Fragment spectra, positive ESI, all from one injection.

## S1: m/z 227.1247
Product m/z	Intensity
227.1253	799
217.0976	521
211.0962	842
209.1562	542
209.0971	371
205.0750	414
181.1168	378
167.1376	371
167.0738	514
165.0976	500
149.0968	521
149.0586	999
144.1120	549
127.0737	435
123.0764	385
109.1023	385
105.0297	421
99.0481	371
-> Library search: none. No confident formula. Retention time: 2.6 min.

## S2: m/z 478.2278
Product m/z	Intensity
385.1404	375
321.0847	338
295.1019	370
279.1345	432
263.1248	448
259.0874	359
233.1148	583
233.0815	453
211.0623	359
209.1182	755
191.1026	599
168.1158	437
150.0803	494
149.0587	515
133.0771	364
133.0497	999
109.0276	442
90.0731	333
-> Composition C21H36NO11+; not identified further. This scan alone may not settle the call. Retention time: 2.7 min.

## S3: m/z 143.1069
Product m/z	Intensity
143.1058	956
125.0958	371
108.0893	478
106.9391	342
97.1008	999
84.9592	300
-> C8H15O2+; most likely C8H14O2 as [M+H]+. No structure assigned. Retention time: 2.7 min.
Fragment ions: 143.1058 C8H15O2+ precursor | 125.0958 C8H13O+ loss of H2O | 97.1008 C7H13+ loss of CH2O2
Structure candidates for C8H14O2 [M+H]+, most likely first: CCCC1CCCC(=O)O1: 0.32 | 3-methyl-5-propan-2-yloxolan-2-one, CC1CC(C(C)C)OC1=O: 0.06 | something else: 0.62

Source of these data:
Organism: Homo sapiens
Acquired on: maXis
Method: C18 reverse phase, ESI positive, maXis
Extract: ethanol-water (1:1)
Material: skin swab
Clinical group: healthy
Dataset: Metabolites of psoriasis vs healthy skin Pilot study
